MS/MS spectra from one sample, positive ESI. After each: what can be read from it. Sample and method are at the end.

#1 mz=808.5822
- s, > 33 %: 146.9819 [C2H5NaO4P+], 184.0734, 625.5165, 749.5080 [C41H75NaO8P+ (C3H9N lost)], 808.5825 [C44H84NNaO8P+ (precursor)]
- m, 8–33 %: 603.5333 [C37H72NaO4+], 604.5392, 626.5189, 750.5128
- w, ≤ 8 %: 86.0974 [C5H12N+], 164.9926 [C2H7NaO5P+], 185.0771, 465.2389 [C23H39NaO6P+], 502.3311 [C26H49NO6P+], 605.5441, 627.5221, 751.5134
What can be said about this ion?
Ion formula probably C44H84NNaO8P+. A better scan would help confirm this. RT 8.9 min.

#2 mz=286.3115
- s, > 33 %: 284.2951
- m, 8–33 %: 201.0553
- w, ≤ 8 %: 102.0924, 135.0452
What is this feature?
The ion is C18H40NO+. A better scan would help confirm this. RT 9.0 min.

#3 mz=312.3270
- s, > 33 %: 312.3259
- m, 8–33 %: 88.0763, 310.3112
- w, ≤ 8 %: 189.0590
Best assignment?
The ion is C20H42NO+. RT 9.4 min.

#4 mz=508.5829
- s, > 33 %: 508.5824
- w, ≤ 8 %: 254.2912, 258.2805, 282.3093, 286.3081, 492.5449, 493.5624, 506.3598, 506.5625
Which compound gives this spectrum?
The ion is C35H74N+. A better scan would help confirm this. RT 9.6 min.

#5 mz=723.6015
- s, > 33 %: 723.6019 [C46H79N2O4+ (precursor)]
- m, 8–33 %: 361.2757 [C23H37O3+], 551.5048 [C35H67O4+], 552.5078
- w, ≤ 8 %: 184.0725 [C9H12O4+•], 239.2384, 279.2635, 313.2745 [C19H37O3+], 362.2868, 364.2662, 579.5327, 721.4772
Identity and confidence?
Ion formula probably C46H79N2O4+. A better scan would help confirm this. RT 9.6 min.

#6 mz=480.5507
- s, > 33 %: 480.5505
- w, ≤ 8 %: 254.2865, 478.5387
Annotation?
Ion formula probably C33H70N+. A better scan would help confirm this. RT 10.0 min.

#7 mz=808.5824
- s, > 33 %: 184.0739
- m, 8–33 %: 146.9818 [C2H5NaO4P+], 603.5396, 625.5150, 749.5072, 808.5823 [C44H84NNaO8P+ (precursor)]
- w, ≤ 8 %: 185.0768, 604.5391, 626.5219, 750.5143, 751.5129
Which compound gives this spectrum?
Ion formula probably C44H84NNaO8P+. This ion alone may not settle the call. RT 10.2 min.

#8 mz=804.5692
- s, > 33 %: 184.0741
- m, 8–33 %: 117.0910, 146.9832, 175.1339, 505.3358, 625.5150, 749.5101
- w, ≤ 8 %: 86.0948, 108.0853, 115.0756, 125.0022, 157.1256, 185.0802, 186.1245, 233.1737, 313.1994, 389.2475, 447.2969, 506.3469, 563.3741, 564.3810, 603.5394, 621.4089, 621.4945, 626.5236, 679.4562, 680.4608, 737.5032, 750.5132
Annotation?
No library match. No confident formula. Fragments with one fitting formula: 117.0910 C6H13O2+, 115.0756 C6H11O2+. RT 10.3 min.

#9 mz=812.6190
- s, > 33 %: 184.0740 [C5H15NO4P+]
- m, 8–33 %: 809.5844, 812.6161 [C46H87NO8P+ (precursor)]
- w, ≤ 8 %: 146.9822, 185.0769, 604.5408, 625.5143, 626.5247, 750.5123, 810.5952
Identity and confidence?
Ion formula probably C46H87NO8P+. A better scan would help confirm this. RT 10.3 min.

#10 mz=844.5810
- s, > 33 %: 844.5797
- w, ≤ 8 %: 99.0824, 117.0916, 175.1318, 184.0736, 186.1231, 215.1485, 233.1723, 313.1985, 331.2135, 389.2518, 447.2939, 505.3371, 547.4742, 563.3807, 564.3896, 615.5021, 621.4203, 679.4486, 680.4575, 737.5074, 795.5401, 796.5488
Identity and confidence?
Ion formula probably C47H84NNaO8P+. This ion alone may not settle the call. RT 10.5 min.

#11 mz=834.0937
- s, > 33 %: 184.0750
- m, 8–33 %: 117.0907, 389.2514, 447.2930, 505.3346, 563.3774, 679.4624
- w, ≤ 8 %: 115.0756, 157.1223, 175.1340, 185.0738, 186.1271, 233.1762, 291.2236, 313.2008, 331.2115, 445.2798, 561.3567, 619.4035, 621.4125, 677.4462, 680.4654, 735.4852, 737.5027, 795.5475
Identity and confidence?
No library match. No confident formula. Fragments with one fitting formula: 157.1223 C9H17O2+, 115.0756 C6H11O2+. RT 10.5 min.

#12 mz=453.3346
- s, > 33 %: 187.0368 [C9H8NaO3+]
- m, 8–33 %: 188.0421, 453.3348 [C28H46NaO3+ (precursor)]
- w, ≤ 8 %: 205.0477, 242.2862
What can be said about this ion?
Ion formula probably C28H46NaO3+. RT 10.6 min.
Chance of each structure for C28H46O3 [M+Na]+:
- 0.11 Cc1c(O)cc2c(c1C=O)OC(C)(CCCC(C)CCCC(C)CCCC(C)C)CC2
- 0.10 Cc1cc(O)c(C=O)c2c1OC(C)(CCCC(C)CCCC(C)CCCC(C)C)CC2
- 0.06 CC(=O)c1c(O)ccc2c1OC(C)(CCCC(C)CCCC(C)CCCC(C)C)CC2
- 0.04 CC(=O)c1cc2c(cc1O)OC(C)(CCCC(C)CCCC(C)CCCC(C)C)CC2
- 0.69 other

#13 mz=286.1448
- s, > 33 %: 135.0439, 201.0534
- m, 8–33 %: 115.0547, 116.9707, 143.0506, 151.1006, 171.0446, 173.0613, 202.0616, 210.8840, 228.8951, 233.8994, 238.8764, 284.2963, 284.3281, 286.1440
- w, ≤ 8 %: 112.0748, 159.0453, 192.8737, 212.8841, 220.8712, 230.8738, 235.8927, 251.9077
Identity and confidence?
The ion is C17H20NO3+. A better scan would help confirm this. RT 11.0 min.

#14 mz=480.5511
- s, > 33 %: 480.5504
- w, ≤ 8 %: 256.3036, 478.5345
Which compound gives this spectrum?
Ion formula probably C33H70N+. A better scan would help confirm this. RT 11.7 min.

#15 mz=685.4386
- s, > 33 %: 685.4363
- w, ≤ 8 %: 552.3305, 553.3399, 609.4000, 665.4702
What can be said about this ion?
Ion formula probably C42H63NaO4P+. This ion alone may not settle the call. RT 11.8 min.

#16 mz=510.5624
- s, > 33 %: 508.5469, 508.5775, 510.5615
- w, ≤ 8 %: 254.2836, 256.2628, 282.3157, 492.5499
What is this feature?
Ion formula probably C34H72NO+. RT 11.9 min.

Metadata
Source given for the study: food metagenome
Acquired on: maXis
Material: food
Extract: ethanol-water
Method: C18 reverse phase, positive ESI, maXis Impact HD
Title: GFOP - Food - Plate1-26;28
